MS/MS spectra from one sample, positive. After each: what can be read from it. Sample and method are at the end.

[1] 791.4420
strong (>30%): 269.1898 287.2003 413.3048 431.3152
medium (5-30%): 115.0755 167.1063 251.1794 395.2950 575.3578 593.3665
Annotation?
Likely CC(CCC1(O)OC2CC3C4CCC5(O)CC(OC6OC(CO)C(O)C(O)C6O)C(O)CC5(C)C4CCC3(C)C2C1C)COC1OC(CO)C(O)C(O)C1O or a close isomer (C39H66O16, [M+H]+). Likely class: Steroids and steroid derivatives. (p = 0.81). RT 4.6 min.
Peak formulas, by exact mass: 115.0755: C6H11O2+; 167.1063: C10H15O2+; 251.1794: C19H23+; 269.1898: C19H25O+; 287.2003: C19H27O2+; 395.2950: C27H39O2+; 413.3048: C27H41O3+; 431.3152: C27H43O4+

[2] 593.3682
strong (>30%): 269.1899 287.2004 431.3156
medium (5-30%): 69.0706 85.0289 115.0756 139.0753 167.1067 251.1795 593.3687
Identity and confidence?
C33H53O9+; most likely C33H52O9 as [M+H]+. No structure assigned. Likely class: Steroids and steroid derivatives. (p = 0.74). RT 4.6 min.
Peak formulas, by exact mass: 69.0706: C5H9+; 85.0289: C4H5O2+; 115.0756: C6H11O2+; 139.0753: C8H11O2+; 167.1067: C10H15O2+; 251.1795: C19H23+; 269.1899: C19H25O+; 287.2004: C19H27O2+; 431.3156: C27H43O4+ (C6H10O5 lost); 593.3687: precursor

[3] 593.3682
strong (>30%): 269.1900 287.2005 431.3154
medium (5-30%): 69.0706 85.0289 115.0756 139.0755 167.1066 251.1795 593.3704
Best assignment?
C33H53O9+; most likely C33H52O9 as [M+H]+. No structure assigned. Likely class: Steroids and steroid derivatives. (p = 0.74). RT 4.6 min.
Peak formulas, by exact mass: 69.0706: C5H9+; 85.0289: C4H5O2+; 115.0756: C6H11O2+; 139.0755: C8H11O2+; 167.1066: C10H15O2+; 251.1795: C19H23+; 269.1900: C19H25O+; 287.2005: C19H27O2+; 431.3154: C27H43O4+ (C6H10O5 lost); 593.3704: precursor

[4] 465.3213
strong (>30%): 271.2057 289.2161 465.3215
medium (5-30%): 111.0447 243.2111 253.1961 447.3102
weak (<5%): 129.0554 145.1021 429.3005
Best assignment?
C27H45O6+; most likely C27H44O6 as [M+H]+. No structure assigned. (p = 0.87). RT 4.6 min.
Peak formulas, by exact mass: 111.0447: C6H7O2+; 145.1021: C11H13+; 243.2111: C18H27+; 253.1961: C19H25+; 271.2057: C19H27O+ (C8H18O5 lost); 289.2161: C19H29O2+ (C8H16O4 lost); 429.3005: C27H41O4+ (2 H2O lost); 447.3102: C27H43O5+ (H2O lost); 465.3215: precursor

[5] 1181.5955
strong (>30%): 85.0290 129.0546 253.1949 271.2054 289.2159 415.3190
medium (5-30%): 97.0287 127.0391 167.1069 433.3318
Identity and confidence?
[M+H]+ of C56H92O26; a weak lead is CC(CCC1(O)OC2CC3C4CC=C5CC(OC6OC(CO)C(OC7OC(C)C(O)C(O)C7O)C(OC7OCC(O)C(O)C7O)C6OC6OC(C)C(O)C(O)C6O)CCC5(C)C4CCC3(C)C2C1C)COC1OC(CO)C(O)C(O)C1O or something close to it. Likely class: Steroids and steroid derivatives. (p = 0.52). RT 4.6 min.
Peak formulas, by exact mass: 85.0290: C4H5O2+; 97.0287: C5H5O2+; 127.0391: C6H7O3+; 129.0546: C6H9O3+; 167.1069: C10H15O2+; 253.1949: C19H25+; 271.2054: C19H27O+; 289.2159: C19H29O2+; 433.3318: C27H45O4+

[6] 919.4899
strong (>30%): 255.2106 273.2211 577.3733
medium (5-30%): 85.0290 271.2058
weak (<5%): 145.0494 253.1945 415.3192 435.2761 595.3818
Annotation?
C45H75O19+; most likely C45H74O19 as [M+H]+. No structure assigned. Likely class: Steroids and steroid derivatives. (p = 0.83). RT 4.6 min.
Peak formulas, by exact mass: 85.0290: C4H5O2+; 145.0494: C6H9O4+; 253.1945: C19H25+; 255.2106: C19H27+; 271.2058: C19H27O+; 273.2211: C19H29O+; 577.3733: C33H53O8+

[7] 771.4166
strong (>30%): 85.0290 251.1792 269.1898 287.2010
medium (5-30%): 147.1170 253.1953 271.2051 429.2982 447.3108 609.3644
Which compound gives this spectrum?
C39H63O15+; most likely C39H62O15 as [M+H]+. No structure assigned. Likely class: Steroids and steroid derivatives. (p = 0.90). RT 4.6 min.
Peak formulas, by exact mass: 85.0290: C4H5O2+; 147.1170: C11H15+; 251.1792: C19H23+; 253.1953: C19H25+; 269.1898: C19H25O+; 271.2051: C19H27O+; 287.2010: C19H27O2+; 447.3108: C27H43O5+; 609.3644: C33H53O10+ (C6H10O5 lost)
Structure candidates for C39H62O15 [M+H]+, most likely first: CC1C2C(CC3C4CC=C5CC(OC6OC(CO)C(O)C(O)C6O)CC(O)C5(C)C4CCC32C)OC12CCC(C)(COC1OC(CO)C(O)C(O)C1O)O2 13%; not listed 87%

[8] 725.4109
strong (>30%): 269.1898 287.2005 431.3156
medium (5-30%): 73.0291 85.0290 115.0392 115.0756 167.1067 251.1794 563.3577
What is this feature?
C38H61O13+; most likely C38H60O13 as [M+H]+. No structure assigned. Likely class: Steroids and steroid derivatives. (p = 0.88). RT 4.6 min.
Peak formulas, by exact mass: 73.0291: C3H5O2+; 85.0290: C4H5O2+; 115.0392: C5H7O3+; 115.0756: C6H11O2+; 167.1067: C10H15O2+; 251.1794: C19H23+; 269.1898: C19H25O+; 287.2005: C19H27O2+; 431.3156: C27H43O4+; 563.3577: C32H51O8+ (C6H10O5 lost)

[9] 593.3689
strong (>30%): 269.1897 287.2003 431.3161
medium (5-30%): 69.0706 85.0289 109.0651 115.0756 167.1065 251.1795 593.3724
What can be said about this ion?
C33H53O9+; most likely C33H52O9 as [M+H]+. No structure assigned. Likely class: Steroids and steroid derivatives. (p = 0.74). RT 4.6 min.
Peak formulas, by exact mass: 69.0706: C5H9+; 85.0289: C4H5O2+; 109.0651: C7H9O+; 115.0756: C6H11O2+; 167.1065: C10H15O2+; 251.1795: C19H23+; 269.1897: C19H25O+; 287.2003: C19H27O2+; 431.3161: C27H43O4+ (C6H10O5 lost); 593.3724: precursor

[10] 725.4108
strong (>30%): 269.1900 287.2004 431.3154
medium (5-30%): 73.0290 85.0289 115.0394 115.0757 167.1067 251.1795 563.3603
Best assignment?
C38H61O13+; most likely C38H60O13 as [M+H]+. No structure assigned. Likely class: Steroids and steroid derivatives. (p = 0.88). RT 4.6 min.
Peak formulas, by exact mass: 73.0290: C3H5O2+; 85.0289: C4H5O2+; 115.0394: C5H7O3+; 115.0757: C6H11O2+; 167.1067: C10H15O2+; 251.1795: C19H23+; 269.1900: C19H25O+; 287.2004: C19H27O2+; 431.3154: C27H43O4+

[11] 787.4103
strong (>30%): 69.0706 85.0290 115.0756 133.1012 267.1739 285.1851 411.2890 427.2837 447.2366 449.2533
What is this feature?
Fragments with one fitting formula: 133.1012 C10H13+, 115.0756 C6H11O2+. RT 4.7 min.

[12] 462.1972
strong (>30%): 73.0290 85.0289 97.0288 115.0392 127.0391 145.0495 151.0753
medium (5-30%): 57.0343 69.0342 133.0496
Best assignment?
[M+NH4]+ of C20H28O11; a weak lead is C=CCc1ccc(O)c(OC2OC(COC3OCC(O)C(O)C3O)C(O)C(O)C2O)c1 or something close to it. Likely class: Organooxygen compounds. (p = 0.51). RT 4.7 min.
Peak formulas, by exact mass: 57.0343: C3H5O+; 69.0342: C4H5O+; 73.0290: C3H5O2+; 85.0289: C4H5O2+; 97.0288: C5H5O2+; 115.0392: C5H7O3+; 127.0391: C6H7O3+; 133.0496: C5H9O4+; 145.0495: C6H9O4+; 151.0753: C9H11O2+
Structure candidates for C20H28O11 [M+NH4]+, most likely first: Forsythenside L, C=CCc1ccc(OC2OC(COC3OCC(O)C(O)C3O)C(O)C(O)C2O)c(O)c1 11%; C=CCc1ccc(O)c(OC2OC(COC3OCC(O)C(O)C3O)C(O)C(O)C2O)c1 11%; not listed 78%

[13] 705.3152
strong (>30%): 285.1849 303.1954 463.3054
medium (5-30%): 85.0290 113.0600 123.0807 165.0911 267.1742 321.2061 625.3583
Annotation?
Mass differences fit SO3 to 625.3583. Fragments with one fitting formula: 165.0911 C10H13O2+, 123.0807 C8H11O+, 113.0600 C6H9O2+. Candidate ion formulas, none certain: C38H49N4O5S2+, score 0.21. RT 4.7 min.

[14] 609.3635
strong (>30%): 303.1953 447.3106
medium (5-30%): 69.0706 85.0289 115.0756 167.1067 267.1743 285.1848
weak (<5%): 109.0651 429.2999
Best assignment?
C33H53O10+; most likely C33H52O10 as [M+H]+. No structure assigned. (p = 0.78). RT 4.7 min.
Peak formulas, by exact mass: 69.0706: C5H9+; 85.0289: C4H5O2+; 109.0651: C7H9O+; 115.0756: C6H11O2+; 167.1067: C10H15O2+; 267.1743: C19H23O+; 285.1848: C19H25O2+; 303.1953: C19H27O3+; 429.2999: C27H41O4+ (C6H12O6 lost); 447.3106: C27H43O5+ (C6H10O5 lost)

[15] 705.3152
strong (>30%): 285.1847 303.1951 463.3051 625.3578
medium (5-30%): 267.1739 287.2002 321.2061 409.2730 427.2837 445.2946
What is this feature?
Mass differences fit SO3 to 625.3578. Candidate ion formulas, none certain: C38H49N4O5S2+, score 0.25. RT 4.7 min.

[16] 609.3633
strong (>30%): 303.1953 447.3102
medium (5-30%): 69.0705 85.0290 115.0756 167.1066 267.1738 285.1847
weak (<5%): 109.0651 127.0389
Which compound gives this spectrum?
C33H53O10+; most likely C33H52O10 as [M+H]+. No structure assigned. (p = 0.78). RT 4.7 min.
Peak formulas, by exact mass: 69.0705: C5H9+; 85.0290: C4H5O2+; 109.0651: C7H9O+; 115.0756: C6H11O2+; 127.0389: C6H7O3+; 167.1066: C10H15O2+; 267.1738: C19H23O+; 285.1847: C19H25O2+; 303.1953: C19H27O3+; 447.3102: C27H43O5+ (C6H10O5 lost)

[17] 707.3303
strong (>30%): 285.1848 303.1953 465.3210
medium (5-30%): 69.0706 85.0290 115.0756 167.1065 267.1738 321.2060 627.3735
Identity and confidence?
Mass differences fit SO3 to 627.3735. Fragments with one fitting formula: 115.0756 C6H11O2+. Candidate ion formulas, none certain: C33H55O14S+, score 0.14. RT 4.7 min.

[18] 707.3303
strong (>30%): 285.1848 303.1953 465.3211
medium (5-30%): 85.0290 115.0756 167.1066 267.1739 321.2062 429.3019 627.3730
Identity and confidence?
Mass differences fit SO3 to 627.3730. Fragments with one fitting formula: 115.0756 C6H11O2+. Candidate ion formulas, none certain: C33H55O14S+, score 0.45; C40H48N2NaO8+, score 0.10. RT 4.8 min.

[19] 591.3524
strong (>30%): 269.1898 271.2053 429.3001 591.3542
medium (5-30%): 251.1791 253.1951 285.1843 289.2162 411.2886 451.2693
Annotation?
C33H51O9+; most likely C33H50O9 as [M+H]+. No structure assigned. Likely class: Steroids and steroid derivatives. (p = 0.88). RT 4.8 min.
Peak formulas, by exact mass: 251.1791: C19H23+; 253.1951: C19H25+; 269.1898: C19H25O+; 271.2053: C19H27O+; 285.1843: C19H25O2+; 289.2162: C19H29O2+; 411.2886: C27H39O3+ (C6H12O6 lost); 429.3001: C27H41O4+ (C6H10O5 lost); 451.2693: C25H39O7+ (C8H12O2 lost); 591.3542: precursor
Structure candidates for C33H50O9 [M+H]+, most likely first: C=C(CCC1=C(C)C2C(CC3C4CC=C5CC(O)CC(O)C5(C)C4CCC32C)O1)COC1OC(CO)C(O)C(O)C1O 38%; not listed 62%

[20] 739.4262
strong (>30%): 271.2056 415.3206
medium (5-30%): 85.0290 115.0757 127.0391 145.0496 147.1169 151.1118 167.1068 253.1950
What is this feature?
[M+H]+ of C39H62O13; a weak lead is Funkioside C, CC1CCC2(OC1)OC1CC3C4CC=C5CC(OC6OC(CO)C(OC7OC(CO)C(O)C(O)C7O)C(O)C6O)CCC5(C)C4CCC3(C)C1C2C or something close to it. Likely class: Steroids and steroid derivatives. (p = 0.51). RT 4.8 min.
Peak formulas, by exact mass: 85.0290: C4H5O2+; 115.0757: C6H11O2+; 127.0391: C6H7O3+; 145.0496: C6H9O4+; 147.1169: C11H15+; 151.1118: C10H15O+; 167.1068: C10H15O2+; 253.1950: C19H25+; 271.2056: C19H27O+; 415.3206: C27H43O3+
Structure candidates, most likely first: Funkioside C, CC1CCC2(OC1)OC1CC3C4CC=C5CC(OC6OC(CO)C(OC7OC(CO)C(O)C(O)C7O)C(O)C6O)CCC5(C)C4CCC3(C)C1C2C as [M+H]+ 6%; Melongoside F, CC1CCC2(OC1)OC1CC3C4CC=C5CC(OC6OC(CO)C(O)C(O)C6OC6OC(CO)C(O)C(O)C6O)CCC5(C)C4CCC3(C)C1C2C as [M+H]+ 5%; CC1CCC2(OC1)OC1CC3C4CC=C5CC(OC6OC(CO)C(O)C(OC7OC(CO)C(O)C(O)C7O)C6O)CCC5(C)C4CCC3(C)C1C2C as [M+H]+ 3%; CC1CCC2(OC1)OC1C(O)C3C4CCC5CC(OC6OC(CO)C(O)C(O)C6OC6OC(CO)C(O)C(O)C6O)CCC5(C)C4CCC3(C)C1C2C as [M+H-H2O]+ 3%; CC(CCC1(O)OC2CC3C4CC=C5CC(OC6OC(CO)C(O)C(O)C6O)CCC5(C)C4CCC3(C)C2C1C)COC1OC(CO)C(O)C(O)C1O as [M+H-H2O]+ 3%; not listed 80%

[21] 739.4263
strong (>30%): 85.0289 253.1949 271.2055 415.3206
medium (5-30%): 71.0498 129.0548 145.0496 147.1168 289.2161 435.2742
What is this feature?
[M+H]+ of C39H62O13; a weak lead is Funkioside C, CC1CCC2(OC1)OC1CC3C4CC=C5CC(OC6OC(CO)C(OC7OC(CO)C(O)C(O)C7O)C(O)C6O)CCC5(C)C4CCC3(C)C1C2C or something close to it. Likely class: Steroids and steroid derivatives. (p = 0.51). RT 4.8 min.
Peak formulas, by exact mass: 71.0498: C4H7O+; 85.0289: C4H5O2+; 129.0548: C6H9O3+; 145.0496: C6H9O4+; 147.1168: C11H15+; 253.1949: C19H25+; 271.2055: C19H27O+; 289.2161: C19H29O2+; 415.3206: C27H43O3+; 435.2742: C25H39O6+
Structure candidates, most likely first: Funkioside C, CC1CCC2(OC1)OC1CC3C4CC=C5CC(OC6OC(CO)C(OC7OC(CO)C(O)C(O)C7O)C(O)C6O)CCC5(C)C4CCC3(C)C1C2C as [M+H]+ 6%; Melongoside F, CC1CCC2(OC1)OC1CC3C4CC=C5CC(OC6OC(CO)C(O)C(O)C6OC6OC(CO)C(O)C(O)C6O)CCC5(C)C4CCC3(C)C1C2C as [M+H]+ 5%; CC1CCC2(OC1)OC1CC3C4CC=C5CC(OC6OC(CO)C(O)C(OC7OC(CO)C(O)C(O)C7O)C6O)CCC5(C)C4CCC3(C)C1C2C as [M+H]+ 3%; CC1CCC2(OC1)OC1C(O)C3C4CCC5CC(OC6OC(CO)C(O)C(O)C6OC6OC(CO)C(O)C(O)C6O)CCC5(C)C4CCC3(C)C1C2C as [M+H-H2O]+ 3%; CC(CCC1(O)OC2CC3C4CC=C5CC(OC6OC(CO)C(O)C(O)C6O)CCC5(C)C4CCC3(C)C2C1C)COC1OC(CO)C(O)C(O)C1O as [M+H-H2O]+ 3%; not listed 80%

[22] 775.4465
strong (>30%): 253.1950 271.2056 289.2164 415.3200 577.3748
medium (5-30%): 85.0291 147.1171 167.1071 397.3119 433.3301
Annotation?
Fragments with one fitting formula: 167.1071 C10H15O2+, 147.1171 C11H15+. RT 4.8 min.

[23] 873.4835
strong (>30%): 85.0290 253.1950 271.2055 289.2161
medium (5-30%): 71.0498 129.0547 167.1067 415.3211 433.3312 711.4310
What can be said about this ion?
C44H73O17+; most likely C44H72O17 as [M+H]+. No structure assigned. Likely class: Steroids and steroid derivatives. (p = 0.85). RT 4.8 min.
Peak formulas, by exact mass: 71.0498: C4H7O+; 85.0290: C4H5O2+; 129.0547: C6H9O3+; 167.1067: C10H15O2+; 253.1950: C19H25+; 271.2055: C19H27O+; 289.2161: C19H29O2+; 415.3211: C27H43O3+; 433.3312: C27H45O4+; 711.4310: C38H63O12+ (C6H10O5 lost)

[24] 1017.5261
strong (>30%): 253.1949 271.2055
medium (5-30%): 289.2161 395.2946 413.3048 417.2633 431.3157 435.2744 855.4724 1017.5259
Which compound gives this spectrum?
C50H81O21+; most likely C50H80O21 as [M+H]+. No structure assigned. Likely class: Steroids and steroid derivatives. (p = 0.71). RT 4.9 min.
Peak formulas, by exact mass: 253.1949: C19H25+; 271.2055: C19H27O+; 289.2161: C19H29O2+; 395.2946: C27H39O2+; 413.3048: C27H41O3+; 417.2633: C25H37O5+; 431.3157: C27H43O4+; 435.2744: C25H39O6+; 855.4724: C44H71O16+ (C6H10O5 lost); 1017.5259: precursor

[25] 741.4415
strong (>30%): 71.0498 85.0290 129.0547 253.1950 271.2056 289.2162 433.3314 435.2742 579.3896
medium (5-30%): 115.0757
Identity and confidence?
[M+H]+ of C39H64O13; a weak lead is CC1CCC2(OC1)OC1CC3C4CC(O)C5CC(OC6OC(CO)C(OC7OC(C)C(O)C(O)C7O)C(O)C6O)CCC5(C)C4CCC3(C)C1C2C or something close to it. Likely class: Steroids and steroid derivatives. (p = 0.51). RT 4.9 min.
Peak formulas, by exact mass: 71.0498: C4H7O+; 85.0290: C4H5O2+; 115.0757: C6H11O2+; 129.0547: C6H9O3+; 253.1950: C19H25+; 271.2056: C19H27O+; 289.2162: C19H29O2+; 433.3314: C27H45O4+; 435.2742: C25H39O6+; 579.3896: C33H55O8+ (C6H10O5 lost)

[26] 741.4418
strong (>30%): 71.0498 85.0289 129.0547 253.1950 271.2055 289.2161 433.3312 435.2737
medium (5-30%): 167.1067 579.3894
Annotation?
[M+H]+ of C39H64O13; a weak lead is CC1CCC2(OC1)OC1CC3C4CC(O)C5CC(OC6OC(CO)C(OC7OC(C)C(O)C(O)C7O)C(O)C6O)CCC5(C)C4CCC3(C)C1C2C or something close to it. Likely class: Steroids and steroid derivatives. (p = 0.51). RT 4.9 min.
Peak formulas, by exact mass: 71.0498: C4H7O+; 85.0289: C4H5O2+; 129.0547: C6H9O3+; 167.1067: C10H15O2+; 253.1950: C19H25+; 271.2055: C19H27O+; 289.2161: C19H29O2+; 433.3312: C27H45O4+; 435.2737: C25H39O6+; 579.3894: C33H55O8+ (C6H10O5 lost)

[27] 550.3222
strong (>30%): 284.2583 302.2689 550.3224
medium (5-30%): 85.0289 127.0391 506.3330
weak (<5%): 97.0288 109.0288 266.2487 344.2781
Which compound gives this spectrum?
C26H48NO11+; most likely C26H47NO11 as [M+H]+. No structure assigned. (p = 0.86). RT 4.9 min.
Peak formulas, by exact mass: 85.0289: C4H5O2+; 127.0391: C6H7O3+; 284.2583: C17H34NO2+; 302.2689: C17H36NO3+; 506.3330: C25H48NO9+ (CO2 lost); 550.3224: precursor

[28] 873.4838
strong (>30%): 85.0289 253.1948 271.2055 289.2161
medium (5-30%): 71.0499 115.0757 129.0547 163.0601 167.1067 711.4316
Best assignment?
C44H73O17+; most likely C44H72O17 as [M+H]+. No structure assigned. Likely class: Steroids and steroid derivatives. (p = 0.85). RT 4.9 min.
Peak formulas, by exact mass: 71.0499: C4H7O+; 85.0289: C4H5O2+; 115.0757: C6H11O2+; 129.0547: C6H9O3+; 163.0601: C6H11O5+; 167.1067: C10H15O2+; 253.1948: C19H25+; 271.2055: C19H27O+; 289.2161: C19H29O2+; 711.4316: C38H63O12+ (C6H10O5 lost)

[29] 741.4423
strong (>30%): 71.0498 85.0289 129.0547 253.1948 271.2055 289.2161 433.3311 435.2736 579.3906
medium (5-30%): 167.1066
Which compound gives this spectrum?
[M+H]+ of C39H64O13; a weak lead is CC1CCC2(OC1)OC1CC3C4CC(O)C5CC(OC6OC(CO)C(OC7OC(C)C(O)C(O)C7O)C(O)C6O)CCC5(C)C4CCC3(C)C1C2C or something close to it. Likely class: Steroids and steroid derivatives. (p = 0.51). RT 4.9 min.
Peak formulas, by exact mass: 71.0498: C4H7O+; 85.0289: C4H5O2+; 129.0547: C6H9O3+; 167.1066: C10H15O2+; 253.1948: C19H25+; 271.2055: C19H27O+; 289.2161: C19H29O2+; 433.3311: C27H45O4+; 435.2736: C25H39O6+; 579.3906: C33H55O8+ (C6H10O5 lost)

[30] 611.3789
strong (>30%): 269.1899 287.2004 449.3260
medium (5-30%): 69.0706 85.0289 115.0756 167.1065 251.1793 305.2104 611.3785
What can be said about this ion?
C33H55O10+; most likely C33H54O10 as [M+H]+. No structure assigned. Likely class: Steroids and steroid derivatives. (p = 0.87). RT 4.9 min.
Peak formulas, by exact mass: 69.0706: C5H9+; 85.0289: C4H5O2+; 115.0756: C6H11O2+; 167.1065: C10H15O2+; 251.1793: C19H23+; 269.1899: C19H25O+; 287.2004: C19H27O2+; 305.2104: C19H29O3+; 449.3260: C27H45O5+ (C6H10O5 lost); 611.3785: precursor

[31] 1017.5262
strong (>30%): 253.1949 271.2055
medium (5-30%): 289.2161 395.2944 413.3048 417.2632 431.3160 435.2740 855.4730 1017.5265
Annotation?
C50H81O21+; most likely C50H80O21 as [M+H]+. No structure assigned. Likely class: Steroids and steroid derivatives. (p = 0.71). RT 4.9 min.
Peak formulas, by exact mass: 253.1949: C19H25+; 271.2055: C19H27O+; 289.2161: C19H29O2+; 395.2944: C27H39O2+; 413.3048: C27H41O3+; 417.2632: C25H37O5+; 431.3160: C27H43O4+; 435.2740: C25H39O6+; 855.4730: C44H71O16+ (C6H10O5 lost); 1017.5265: precursor

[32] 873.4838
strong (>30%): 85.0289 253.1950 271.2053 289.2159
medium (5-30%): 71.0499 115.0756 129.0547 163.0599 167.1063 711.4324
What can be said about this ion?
C44H73O17+; most likely C44H72O17 as [M+H]+. No structure assigned. Likely class: Steroids and steroid derivatives. (p = 0.85). RT 4.9 min.
Peak formulas, by exact mass: 71.0499: C4H7O+; 85.0289: C4H5O2+; 115.0756: C6H11O2+; 129.0547: C6H9O3+; 163.0599: C6H11O5+; 167.1063: C10H15O2+; 253.1950: C19H25+; 271.2053: C19H27O+; 289.2159: C19H29O2+; 711.4324: C38H63O12+ (C6H10O5 lost)

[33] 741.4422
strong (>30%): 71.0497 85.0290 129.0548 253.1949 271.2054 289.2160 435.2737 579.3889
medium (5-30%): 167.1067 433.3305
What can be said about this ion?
[M+H]+ of C39H64O13; a weak lead is CC1CCC2(OC1)OC1CC3C4CC(O)C5CC(OC6OC(CO)C(OC7OC(C)C(O)C(O)C7O)C(O)C6O)CCC5(C)C4CCC3(C)C1C2C or something close to it. Likely class: Steroids and steroid derivatives. (p = 0.51). RT 4.9 min.
Peak formulas, by exact mass: 71.0497: C4H7O+; 85.0290: C4H5O2+; 129.0548: C6H9O3+; 167.1067: C10H15O2+; 253.1949: C19H25+; 271.2054: C19H27O+; 289.2160: C19H29O2+; 433.3305: C27H45O4+; 435.2737: C25H39O6+; 579.3889: C33H55O8+ (C6H10O5 lost)

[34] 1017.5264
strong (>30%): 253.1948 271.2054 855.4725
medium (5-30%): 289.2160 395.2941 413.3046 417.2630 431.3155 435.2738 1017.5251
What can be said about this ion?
C50H81O21+; most likely C50H80O21 as [M+H]+. No structure assigned. Likely class: Steroids and steroid derivatives. (p = 0.71). RT 4.9 min.
Peak formulas, by exact mass: 253.1948: C19H25+; 271.2054: C19H27O+; 289.2160: C19H29O2+; 395.2941: C27H39O2+; 413.3046: C27H41O3+; 417.2630: C25H37O5+; 431.3155: C27H43O4+; 435.2738: C25H39O6+; 855.4725: C44H71O16+ (C6H10O5 lost); 1017.5251: precursor

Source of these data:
Organism: Rohdea japonica
Instrument: Orbitrap Fusion
Material: leaf
Setting: botanical garden, adult live plants
Study: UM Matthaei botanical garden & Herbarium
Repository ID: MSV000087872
